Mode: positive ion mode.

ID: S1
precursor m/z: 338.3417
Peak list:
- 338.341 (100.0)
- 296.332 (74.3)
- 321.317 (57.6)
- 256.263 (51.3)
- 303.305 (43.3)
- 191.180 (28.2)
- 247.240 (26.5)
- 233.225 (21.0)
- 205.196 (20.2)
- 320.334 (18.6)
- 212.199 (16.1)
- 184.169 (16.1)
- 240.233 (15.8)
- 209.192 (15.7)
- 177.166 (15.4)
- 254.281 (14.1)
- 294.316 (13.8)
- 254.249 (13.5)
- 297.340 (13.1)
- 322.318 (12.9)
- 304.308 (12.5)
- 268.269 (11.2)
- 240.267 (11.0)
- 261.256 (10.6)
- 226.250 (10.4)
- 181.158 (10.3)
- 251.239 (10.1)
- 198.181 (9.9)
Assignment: Composition C22H44NO+; not identified further. This scan alone may not settle the call. Retention 9.3 min.

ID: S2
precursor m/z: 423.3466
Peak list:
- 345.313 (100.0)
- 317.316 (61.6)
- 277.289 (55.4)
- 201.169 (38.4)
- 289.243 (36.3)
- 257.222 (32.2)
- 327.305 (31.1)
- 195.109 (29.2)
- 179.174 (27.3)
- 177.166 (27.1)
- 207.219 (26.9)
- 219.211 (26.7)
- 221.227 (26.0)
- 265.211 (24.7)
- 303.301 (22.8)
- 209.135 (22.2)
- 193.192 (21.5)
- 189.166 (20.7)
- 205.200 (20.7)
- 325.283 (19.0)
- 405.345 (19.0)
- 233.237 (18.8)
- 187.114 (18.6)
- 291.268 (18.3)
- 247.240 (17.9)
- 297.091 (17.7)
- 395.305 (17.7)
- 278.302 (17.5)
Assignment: Ion formula probably C26H47O4+. Much of the strong signal is not assigned to this ion. Retention 9.3 min.

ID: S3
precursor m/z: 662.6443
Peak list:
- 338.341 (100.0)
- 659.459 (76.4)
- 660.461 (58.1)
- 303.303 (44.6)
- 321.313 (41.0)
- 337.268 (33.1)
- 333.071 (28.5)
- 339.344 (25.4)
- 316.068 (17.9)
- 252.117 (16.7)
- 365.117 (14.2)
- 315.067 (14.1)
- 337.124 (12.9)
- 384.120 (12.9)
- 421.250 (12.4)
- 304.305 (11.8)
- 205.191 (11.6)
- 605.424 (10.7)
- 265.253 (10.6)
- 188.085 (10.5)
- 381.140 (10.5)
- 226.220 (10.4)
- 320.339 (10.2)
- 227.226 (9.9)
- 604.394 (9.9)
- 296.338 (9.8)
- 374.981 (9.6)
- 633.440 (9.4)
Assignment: Tentatively the lipid Cer 43:2;O2 (C43H83NO3, [M+H]+). Much of the strong signal is not assigned to this ion. Retention 9.3 min.

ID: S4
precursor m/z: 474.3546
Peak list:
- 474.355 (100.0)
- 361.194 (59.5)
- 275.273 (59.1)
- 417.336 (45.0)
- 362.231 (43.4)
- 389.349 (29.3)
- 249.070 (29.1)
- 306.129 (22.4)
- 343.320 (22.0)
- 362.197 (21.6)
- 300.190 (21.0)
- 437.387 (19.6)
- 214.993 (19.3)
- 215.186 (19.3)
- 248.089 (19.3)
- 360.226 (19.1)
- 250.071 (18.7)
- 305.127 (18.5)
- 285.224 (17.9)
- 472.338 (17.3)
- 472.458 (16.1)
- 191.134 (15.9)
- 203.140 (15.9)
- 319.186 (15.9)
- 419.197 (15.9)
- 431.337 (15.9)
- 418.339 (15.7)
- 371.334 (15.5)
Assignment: Ion formula probably C29H48NO4+. This scan alone may not settle the call. Retention 9.4 min.

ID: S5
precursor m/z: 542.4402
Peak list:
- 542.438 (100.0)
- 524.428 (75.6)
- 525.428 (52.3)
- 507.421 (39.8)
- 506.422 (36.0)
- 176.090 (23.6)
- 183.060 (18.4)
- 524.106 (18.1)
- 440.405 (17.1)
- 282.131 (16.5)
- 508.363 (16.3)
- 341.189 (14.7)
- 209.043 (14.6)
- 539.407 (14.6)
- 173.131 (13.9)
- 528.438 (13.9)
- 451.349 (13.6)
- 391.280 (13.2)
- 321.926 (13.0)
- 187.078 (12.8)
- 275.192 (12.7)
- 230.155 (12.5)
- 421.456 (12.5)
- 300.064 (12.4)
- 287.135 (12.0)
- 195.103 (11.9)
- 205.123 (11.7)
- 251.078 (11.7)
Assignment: Ion formula probably C31H60NO6+. This scan alone may not settle the call. Retention 9.4 min.

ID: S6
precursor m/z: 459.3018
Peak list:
- 291.115 (100.0) C16H20O3P+
- 347.176 (55.6) C20H28O3P+
- 235.053 (42.2)
- 348.179 (18.2)
- 243.180 (8.8)
- 401.334 (6.1)
- 237.154 (4.7)
- 294.199 (4.0)
- 187.108 (3.7)
- 213.166 (3.6)
- 221.156 (3.6)
- 457.351 (3.6)
- 279.232 (3.5)
- 199.147 (3.5)
- 395.110 (3.4)
- 349.202 (3.3)
- 287.232 (3.3)
- 279.003 (3.3)
- 292.109 (3.2)
- 444.224 (3.1)
Assignment: Ion formula probably C28H44O3P+. This scan alone may not settle the call. Retention 9.4 min.

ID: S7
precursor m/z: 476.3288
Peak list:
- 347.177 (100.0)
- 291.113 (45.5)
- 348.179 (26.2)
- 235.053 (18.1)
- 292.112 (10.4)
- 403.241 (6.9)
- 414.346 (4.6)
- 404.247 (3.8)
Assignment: Ion formula probably C30H42N3O2+. This scan alone may not settle the call. Retention 9.4 min.

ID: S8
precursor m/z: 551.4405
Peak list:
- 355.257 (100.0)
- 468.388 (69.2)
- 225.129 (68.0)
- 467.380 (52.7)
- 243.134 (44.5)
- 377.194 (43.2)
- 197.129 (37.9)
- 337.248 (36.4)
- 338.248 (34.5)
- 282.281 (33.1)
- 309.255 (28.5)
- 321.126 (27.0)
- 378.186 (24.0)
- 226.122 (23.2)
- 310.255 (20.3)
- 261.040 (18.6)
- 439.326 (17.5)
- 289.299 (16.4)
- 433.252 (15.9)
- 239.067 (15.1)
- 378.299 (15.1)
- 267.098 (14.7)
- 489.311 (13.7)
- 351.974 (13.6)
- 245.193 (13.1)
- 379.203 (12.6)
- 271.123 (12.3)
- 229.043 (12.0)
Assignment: Ion formula probably C32H59N2O5+. This scan alone may not settle the call. Retention 9.5 min.

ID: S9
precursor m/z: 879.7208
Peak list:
- 451.355 (100.0)
- 469.365 (50.5) C29H50NaO3+
- 452.357 (32.4)
- 470.367 (15.0)
- 453.364 (6.5)
- 429.376 (4.2)
Assignment: Ion formula probably C58H96NaO4+. Likely class: Steroids and steroid derivatives. Retention 9.5 min.

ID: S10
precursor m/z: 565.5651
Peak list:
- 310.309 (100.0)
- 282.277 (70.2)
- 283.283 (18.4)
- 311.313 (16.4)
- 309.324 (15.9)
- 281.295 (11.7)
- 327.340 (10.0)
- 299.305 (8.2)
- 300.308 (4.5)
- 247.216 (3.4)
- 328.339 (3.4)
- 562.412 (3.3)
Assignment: Composition C36H73N2O2+; not identified further. This scan alone may not settle the call. Retention 9.6 min.

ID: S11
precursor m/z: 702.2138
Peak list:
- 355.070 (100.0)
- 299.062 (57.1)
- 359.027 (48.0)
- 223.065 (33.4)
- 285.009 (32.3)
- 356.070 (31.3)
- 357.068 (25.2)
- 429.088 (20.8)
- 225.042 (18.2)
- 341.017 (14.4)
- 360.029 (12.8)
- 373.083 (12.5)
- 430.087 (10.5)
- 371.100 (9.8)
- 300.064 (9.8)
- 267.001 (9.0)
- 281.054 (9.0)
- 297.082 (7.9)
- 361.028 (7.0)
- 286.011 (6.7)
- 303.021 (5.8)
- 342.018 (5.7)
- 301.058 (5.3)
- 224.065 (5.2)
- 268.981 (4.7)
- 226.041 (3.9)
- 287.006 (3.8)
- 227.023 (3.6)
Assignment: Likely siloxane background ion. Retention 9.6 min.

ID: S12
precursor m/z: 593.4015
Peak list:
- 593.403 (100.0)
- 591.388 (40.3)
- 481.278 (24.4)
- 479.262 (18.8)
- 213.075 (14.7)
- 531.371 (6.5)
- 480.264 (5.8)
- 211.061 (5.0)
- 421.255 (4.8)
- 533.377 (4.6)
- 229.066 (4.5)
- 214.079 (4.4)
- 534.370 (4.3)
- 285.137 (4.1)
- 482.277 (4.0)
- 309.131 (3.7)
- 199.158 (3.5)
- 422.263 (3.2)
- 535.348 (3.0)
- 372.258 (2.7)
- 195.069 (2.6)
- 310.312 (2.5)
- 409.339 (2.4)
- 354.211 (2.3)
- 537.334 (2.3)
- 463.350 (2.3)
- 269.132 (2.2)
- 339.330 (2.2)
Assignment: Likely formula C32H58O8 ([M+Na]+, ion C32H58NaO8+). Retention 9.6 min.

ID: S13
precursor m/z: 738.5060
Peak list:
- 597.486 (100.0)
- 598.493 (46.6)
- 736.524 (18.1)
- 599.495 (13.1)
- 601.517 (7.8) C37H70NaO4+
- 241.072 (7.1)
- 335.254 (5.5) C19H36NaO3+
- 239.059 (5.2)
- 263.236 (4.9) C18H31O+
- 663.486 (4.0)
- 575.504 (3.9)
- 221.045 (3.7)
- 591.387 (3.7)
- 738.517 (3.4)
- 424.366 (3.4)
- 317.247 (3.3)
- 735.490 (3.3)
- 245.223 (3.2)
- 337.288 (3.1)
- 600.506 (3.1)
- 315.159 (3.0)
Assignment: Tentatively the lipid PE 34:2 (C39H74NO8P, [M+Na]+). This ion alone may not settle the call. Retention 9.6 min.

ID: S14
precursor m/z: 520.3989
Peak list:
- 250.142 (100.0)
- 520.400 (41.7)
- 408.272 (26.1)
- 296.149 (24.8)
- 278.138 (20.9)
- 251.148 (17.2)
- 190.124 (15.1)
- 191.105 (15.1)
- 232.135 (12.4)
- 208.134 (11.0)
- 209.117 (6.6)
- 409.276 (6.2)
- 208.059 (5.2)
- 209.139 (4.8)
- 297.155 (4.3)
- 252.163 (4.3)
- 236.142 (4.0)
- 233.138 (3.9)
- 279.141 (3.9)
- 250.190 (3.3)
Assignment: Ion formula probably C31H54NO5+. This scan alone may not settle the call. Retention 9.6 min.

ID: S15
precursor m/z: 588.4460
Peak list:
- 213.076 (100.0) C10H13O5+
- 193.048 (16.7)
- 211.059 (14.7) C10H11O5+
- 214.078 (13.4)
- 479.267 (13.3)
- 195.064 (12.2)
- 185.081 (7.5) C9H13O4+
- 229.070 (6.4) C10H13O6+
- 181.048 (4.9)
- 331.188 (3.6)
- 367.142 (3.3)
Assignment: Ion formula probably C32H62NO8+. This ion alone may not settle the call. Retention 9.6 min.

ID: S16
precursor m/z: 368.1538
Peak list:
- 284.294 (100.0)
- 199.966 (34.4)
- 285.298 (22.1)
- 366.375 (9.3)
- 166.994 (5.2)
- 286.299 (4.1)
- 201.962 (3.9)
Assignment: Ion formula probably C19H30NS3+. Much of the strong signal is not assigned to this ion. Retention 9.7 min.

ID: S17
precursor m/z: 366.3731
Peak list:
- 284.295 (100.0) C18H38NO+
- 285.298 (17.7)
- 366.373 (12.9) C24H48NO+ precursor
- 199.965 (3.8)
Assignment: Tentatively N-cyclohexyloctadecanamide, CCCCCCCCCCCCCCCCCC(=O)NC1CCCCC1 or a related isomer (C24H47NO, [M+H]+). Retention 9.7 min.
Candidates for C24H47NO [M+H]+, with the chance of each: N-cyclohexyloctadecanamide, CCCCCCCCCCCCCCCCCC(=O)NC1CCCCC1 (66%); none of these (34%)

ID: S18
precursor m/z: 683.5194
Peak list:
- 308.148 (100.0) C16H22NO5+
- 290.138 (25.7) C16H20NO4+
- 309.154 (18.2)
- 262.144 (15.6) C15H20NO3+
- 280.153 (12.0) C15H22NO4+
- 251.091 (11.3) C13H15O5+
- 244.135 (9.6)
- 288.124 (9.1) C16H18NO4+
- 326.163 (8.9)
- 234.151 (8.4)
- 306.131 (7.4)
- 364.215 (6.2)
- 216.140 (5.5)
- 310.151 (3.5)
- 291.139 (3.4)
- 272.125 (3.2)
- 266.143 (3.2)
Assignment: Ion formula probably C38H71N2O8+. This ion alone may not settle the call. Retention 9.7 min.

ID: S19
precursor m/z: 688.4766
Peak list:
- 688.475 (100.0) C38H67NNaO8+ precursor
- 628.454 (17.5) C36H63NNaO6+
- 686.458 (11.9)
- 308.149 (9.9) C16H22NO5+
- 251.092 (7.8) C13H15O5+
- 629.457 (7.8)
- 576.350 (7.6) C30H51NNaO8+
- 516.329 (7.5) C28H47NNaO6+
- 309.154 (6.4) C13H25O8+
- 517.330 (3.2)
- 632.450 (3.2)
- 577.349 (3.2)
- 290.139 (2.8) C16H20NO4+
- 244.136 (2.7)
- 310.153 (1.9)
- 610.473 (1.8)
- 630.453 (1.7)
- 575.496 (1.6)
- 262.146 (1.6)
- 627.439 (1.5)
- 305.171 (1.5) C16H26NaO4+
- 572.386 (1.5)
- 626.448 (1.3)
- 280.155 (1.2) C15H22NO4+
- 306.132 (1.2) C14H21NNaO5+
- 519.417 (1.2)
- 205.087 (1.1)
- 574.342 (1.0)
Assignment: Ion formula probably C38H67NNaO8+. This scan alone may not settle the call. Retention 9.7 min.

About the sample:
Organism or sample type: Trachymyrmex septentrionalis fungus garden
Instrument: maXis
Extract: dichloromethane/methanol
Method: C18 reversed phase, ESI, maXis Q-TOF
Material: fungus garden
Title: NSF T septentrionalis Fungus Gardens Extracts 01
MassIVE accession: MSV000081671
